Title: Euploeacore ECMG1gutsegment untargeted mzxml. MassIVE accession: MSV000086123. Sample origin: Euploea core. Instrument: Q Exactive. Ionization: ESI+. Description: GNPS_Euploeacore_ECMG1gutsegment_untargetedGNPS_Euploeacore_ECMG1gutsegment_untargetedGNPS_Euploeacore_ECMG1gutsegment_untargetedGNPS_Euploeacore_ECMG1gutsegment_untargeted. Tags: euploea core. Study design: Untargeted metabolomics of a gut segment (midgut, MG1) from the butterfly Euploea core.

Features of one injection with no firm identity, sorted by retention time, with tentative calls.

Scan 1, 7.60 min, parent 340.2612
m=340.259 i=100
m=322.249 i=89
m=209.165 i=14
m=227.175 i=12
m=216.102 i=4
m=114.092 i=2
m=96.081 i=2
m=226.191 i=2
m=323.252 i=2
[M+H]+ of C18H33N3O3, probably O=C1CCCCCNC(=O)CCCCCNC(=O)CCCCCN1. Likely class: Lactams. (p = 0.75).
Possible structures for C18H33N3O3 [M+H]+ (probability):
O=C1CCCCCNC(=O)CCCCCNC(=O)CCCCCN1, p=0.75
other, p=0.25

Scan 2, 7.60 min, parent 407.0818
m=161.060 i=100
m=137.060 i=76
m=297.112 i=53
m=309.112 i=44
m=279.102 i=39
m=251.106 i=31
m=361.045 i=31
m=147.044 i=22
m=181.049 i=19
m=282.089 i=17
Formula candidates: C20H15N4O4S+ (score 0.16, explains 88%); C19H19O8S+ (score 0.09, explains 85%); C21H21Cl2O4+ (score 0.08, explains 85%). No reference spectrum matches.

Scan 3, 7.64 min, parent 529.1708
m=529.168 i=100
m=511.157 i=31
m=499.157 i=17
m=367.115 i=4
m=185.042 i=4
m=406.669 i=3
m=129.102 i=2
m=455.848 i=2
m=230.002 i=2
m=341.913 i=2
Likely formula C25H30O11 ([M+Na]+, ion C25H30NaO11+). This ion alone may not settle the call. (p = 0.86)

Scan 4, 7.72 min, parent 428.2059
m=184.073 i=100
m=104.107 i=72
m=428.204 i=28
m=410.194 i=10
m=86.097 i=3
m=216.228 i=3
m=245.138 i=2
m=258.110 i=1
Probably LPC 9:1;O2, C17H34NO9P, as [M+H]+. (p = 0.77)

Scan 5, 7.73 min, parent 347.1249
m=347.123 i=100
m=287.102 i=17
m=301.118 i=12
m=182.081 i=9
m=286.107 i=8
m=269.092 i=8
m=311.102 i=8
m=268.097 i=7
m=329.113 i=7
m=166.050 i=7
Likely formula C17H18N2O6 ([M+H]+, ion C17H19N2O6+). (p = 0.79)

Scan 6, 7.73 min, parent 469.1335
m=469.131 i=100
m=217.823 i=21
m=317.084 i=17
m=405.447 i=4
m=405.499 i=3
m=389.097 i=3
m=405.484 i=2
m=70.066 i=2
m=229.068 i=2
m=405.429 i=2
Small ions: 70.066 C4H8N+. No confident formula. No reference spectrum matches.

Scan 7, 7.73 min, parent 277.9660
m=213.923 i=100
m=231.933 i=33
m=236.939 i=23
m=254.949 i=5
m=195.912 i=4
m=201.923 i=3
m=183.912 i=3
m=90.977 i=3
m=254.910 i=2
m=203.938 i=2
Reads as inorganic or metal-containing ion. (p = 0.80)

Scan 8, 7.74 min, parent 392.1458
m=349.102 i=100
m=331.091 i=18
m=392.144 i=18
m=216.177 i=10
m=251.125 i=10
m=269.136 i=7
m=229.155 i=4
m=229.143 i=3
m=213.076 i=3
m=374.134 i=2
Tentatively CCCCCCC(=O)OCC(COP(=O)(O)OCCN)OC(C)=O or a related isomer (C14H28NO8P, [M+Na]+). Likely class: Glycerophospholipids. This ion alone may not settle the call. (p = 0.51)

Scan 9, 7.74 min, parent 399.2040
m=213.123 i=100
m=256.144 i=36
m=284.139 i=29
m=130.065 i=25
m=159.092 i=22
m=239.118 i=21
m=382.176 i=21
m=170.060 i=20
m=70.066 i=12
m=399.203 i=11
[M+H]+ of C21H26N4O4; probably NC(Cc1c[nH]c2ccccc12)C(=O)N1CCCC1C(=O)N1CCCC1C(=O)O or a near isomer. Likely class: Polypeptides. (p = 0.74).
Possible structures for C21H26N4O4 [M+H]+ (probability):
NC(Cc1c[nH]c2ccccc12)C(=O)N1CCCC1C(=O)N1CCCC1C(=O)O, p=0.74
other, p=0.26

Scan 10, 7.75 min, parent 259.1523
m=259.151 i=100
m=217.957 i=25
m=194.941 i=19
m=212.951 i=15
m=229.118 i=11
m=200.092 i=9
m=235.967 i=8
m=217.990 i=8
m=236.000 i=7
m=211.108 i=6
No confident formula. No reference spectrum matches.

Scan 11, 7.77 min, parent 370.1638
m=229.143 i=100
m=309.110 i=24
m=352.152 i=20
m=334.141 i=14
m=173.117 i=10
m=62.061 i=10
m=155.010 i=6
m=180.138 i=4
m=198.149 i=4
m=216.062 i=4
Likely formula C14H28NO8P ([M+H]+, ion C14H29NO8P+). Likely class: Glycerophospholipids. (p = 0.97)

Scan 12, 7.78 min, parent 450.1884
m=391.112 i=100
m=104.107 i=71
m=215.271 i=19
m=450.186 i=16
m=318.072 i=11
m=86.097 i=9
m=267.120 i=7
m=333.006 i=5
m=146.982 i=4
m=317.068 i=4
Tentatively the lipid LPC 9:1;O2 (C17H34NO9P, [M+Na]+). (p = 0.52)

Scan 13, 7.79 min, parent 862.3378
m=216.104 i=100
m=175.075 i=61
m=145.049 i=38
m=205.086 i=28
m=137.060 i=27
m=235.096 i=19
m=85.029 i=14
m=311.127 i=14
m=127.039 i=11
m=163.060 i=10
Ion formula probably C38H56NO21+. (p = 0.58).
Possible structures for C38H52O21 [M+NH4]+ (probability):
COc1cc(C2OCC3C(c4ccc(OC5OC(COC6OC(CO)C(O)C(O)C6O)C(O)C(O)C5OC5OC(CO)C(O)C(O)C5O)c(OC)c4)OCC23)ccc1O, p=0.20
other, p=0.80

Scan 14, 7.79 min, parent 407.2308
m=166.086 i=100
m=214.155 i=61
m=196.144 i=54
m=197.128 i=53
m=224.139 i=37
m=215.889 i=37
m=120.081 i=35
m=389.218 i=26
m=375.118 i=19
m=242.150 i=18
Small ions: 120.081 C8H10N+. Commonly read as 120.081 (phenylalanine immonium), though other structures fit. No confident formula. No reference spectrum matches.

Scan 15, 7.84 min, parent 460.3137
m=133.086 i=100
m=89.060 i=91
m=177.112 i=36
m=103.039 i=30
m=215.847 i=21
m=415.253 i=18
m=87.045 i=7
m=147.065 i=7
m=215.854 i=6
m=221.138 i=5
[M+NH4]+ of C20H42O10; best candidate, uncertain: PEG-10EO, CCOCCOCCOCCOCCOCCOCCOCCOCCOCCO. Likely class: Organooxygen compounds. (p = 0.52).
Possible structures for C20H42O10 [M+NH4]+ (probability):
PEG-10EO, CCOCCOCCOCCOCCOCCOCCOCCOCCOCCO, p=0.52
other, p=0.48

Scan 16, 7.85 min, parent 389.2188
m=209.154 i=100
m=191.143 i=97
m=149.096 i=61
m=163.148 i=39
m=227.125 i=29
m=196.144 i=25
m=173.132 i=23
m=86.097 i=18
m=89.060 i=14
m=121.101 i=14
Small ions: 173.132 C13H17+, 163.148 C12H19+, 121.101 C9H13+, 89.060 C4H9O2+, 86.097 C5H12N+. Commonly read as 86.097 (leucine or isoleucine immonium), though other structures fit. Formula candidates: C20H29N4O4+ (score 0.28, explains 90%). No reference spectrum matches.

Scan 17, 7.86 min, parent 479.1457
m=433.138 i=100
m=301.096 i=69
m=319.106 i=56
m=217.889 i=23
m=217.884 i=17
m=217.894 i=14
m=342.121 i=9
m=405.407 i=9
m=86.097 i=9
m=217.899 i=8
Small ions: 86.097 C5H12N+. Formula candidates: C25H23N2O8+ (score 0.59, explains 49%). Top candidate: [M+H]+ of C25H22N2O8. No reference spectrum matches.

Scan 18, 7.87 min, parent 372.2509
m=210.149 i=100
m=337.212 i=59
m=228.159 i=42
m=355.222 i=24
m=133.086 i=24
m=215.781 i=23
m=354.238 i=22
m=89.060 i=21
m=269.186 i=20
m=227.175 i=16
Ion formula probably C18H34N3O5+. (p = 0.75)

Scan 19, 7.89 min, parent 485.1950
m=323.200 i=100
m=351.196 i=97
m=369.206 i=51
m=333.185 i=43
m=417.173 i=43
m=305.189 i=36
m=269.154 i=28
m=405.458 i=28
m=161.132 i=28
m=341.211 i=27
Small ions: 161.132 C12H17+. No confident formula. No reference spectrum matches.

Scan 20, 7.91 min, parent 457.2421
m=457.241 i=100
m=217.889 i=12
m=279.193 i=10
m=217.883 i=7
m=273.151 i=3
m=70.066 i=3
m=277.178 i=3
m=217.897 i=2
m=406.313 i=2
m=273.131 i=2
Precursor loses C6H12O6 to 277.178. Small ions: 70.066 C4H8N+. Commonly read as 70.066 (proline immonium), though other structures fit. No confident formula. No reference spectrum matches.

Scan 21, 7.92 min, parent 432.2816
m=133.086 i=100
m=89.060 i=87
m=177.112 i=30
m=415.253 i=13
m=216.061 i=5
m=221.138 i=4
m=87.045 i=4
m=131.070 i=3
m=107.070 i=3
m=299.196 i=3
[M+NH4]+ of C18H38O10, probably Nonaethylene glycol, OCCOCCOCCOCCOCCOCCOCCOCCOCCO. Likely class: Organooxygen compounds. (p = 0.88).
Possible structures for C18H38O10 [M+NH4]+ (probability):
Nonaethylene glycol, OCCOCCOCCOCCOCCOCCOCCOCCOCCO, p=0.88
other, p=0.12

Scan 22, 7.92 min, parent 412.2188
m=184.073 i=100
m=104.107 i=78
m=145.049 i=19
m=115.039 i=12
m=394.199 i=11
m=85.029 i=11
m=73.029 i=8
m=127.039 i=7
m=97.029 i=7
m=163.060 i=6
Small ions: 115.039 C5H7O3+, 104.107 C5H14NO+, 97.029 C5H5O2+, 85.029 C4H5O2+, 73.029 C3H5O2+. Commonly read as 104.107 (choline), though other structures fit. No confident formula. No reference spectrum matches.

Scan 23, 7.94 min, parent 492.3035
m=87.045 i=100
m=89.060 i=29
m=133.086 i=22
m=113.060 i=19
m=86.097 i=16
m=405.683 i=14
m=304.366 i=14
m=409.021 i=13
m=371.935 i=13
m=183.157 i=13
Small ions: 113.060 C6H9O2+, 89.060 C4H9O2+, 87.045 C4H7O2+, 86.097 C5H12N+. Commonly read as 89.060 (polyethylene glycol unit), 86.097 (leucine or isoleucine immonium), though other structures fit. No confident formula. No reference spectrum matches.

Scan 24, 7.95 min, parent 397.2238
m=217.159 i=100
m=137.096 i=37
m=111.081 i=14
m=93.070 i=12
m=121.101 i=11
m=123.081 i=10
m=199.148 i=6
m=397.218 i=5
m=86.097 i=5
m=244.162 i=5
Small ions: 123.081 C8H11O+, 121.101 C9H13+, 111.081 C7H11O+, 93.070 C7H9+, 86.097 C5H12N+. Formula candidates: C22H29N4O3+ (score 0.44, explains 93%); C21H33O7+ (score 0.23, explains 89%). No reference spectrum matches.

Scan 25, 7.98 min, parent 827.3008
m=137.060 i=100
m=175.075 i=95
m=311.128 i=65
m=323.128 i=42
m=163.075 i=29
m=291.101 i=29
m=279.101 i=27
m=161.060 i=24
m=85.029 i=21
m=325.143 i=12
Small ions: 85.029 C4H5O2+. No confident formula. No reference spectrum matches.

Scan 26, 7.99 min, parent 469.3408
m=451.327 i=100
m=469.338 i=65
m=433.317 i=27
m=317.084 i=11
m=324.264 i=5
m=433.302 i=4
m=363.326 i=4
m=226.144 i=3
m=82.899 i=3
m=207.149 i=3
Ion formula probably C24H45N4O5+. (p = 0.57)

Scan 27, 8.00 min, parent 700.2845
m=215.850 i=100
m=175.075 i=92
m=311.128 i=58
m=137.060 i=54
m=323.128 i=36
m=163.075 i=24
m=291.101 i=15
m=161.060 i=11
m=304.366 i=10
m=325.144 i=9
Ion formula probably C32H46NO16+. Likely class: Lignan glycosides. (p = 0.68)

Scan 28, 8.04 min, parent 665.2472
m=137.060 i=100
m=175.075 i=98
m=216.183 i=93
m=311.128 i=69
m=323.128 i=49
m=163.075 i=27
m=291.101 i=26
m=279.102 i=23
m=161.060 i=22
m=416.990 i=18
Tentatively COc1cc(C2Oc3c(OC)cc(C=CCOC4OC(CO)C(O)C(O)C4O)cc3C2CO)ccc1OC1OC(CO)C(O)C(O)C1O or a related isomer (C32H42O16, [M+H-H2O]+). Likely class: 2-arylbenzofuran flavonoids. (p = 0.52)

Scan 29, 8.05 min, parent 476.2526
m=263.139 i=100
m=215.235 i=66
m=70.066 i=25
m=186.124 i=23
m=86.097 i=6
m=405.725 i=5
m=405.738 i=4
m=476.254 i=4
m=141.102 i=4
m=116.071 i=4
Small ions: 86.097 C5H12N+, 70.066 C4H8N+. Commonly read as 70.066 (proline immonium), though other structures fit. No confident formula. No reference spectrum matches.

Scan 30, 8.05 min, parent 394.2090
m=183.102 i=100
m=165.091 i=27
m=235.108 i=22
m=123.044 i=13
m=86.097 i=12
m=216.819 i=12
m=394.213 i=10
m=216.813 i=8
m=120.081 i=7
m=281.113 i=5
Small ions: 120.081 C8H10N+, 86.097 C5H12N+. No confident formula. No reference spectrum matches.
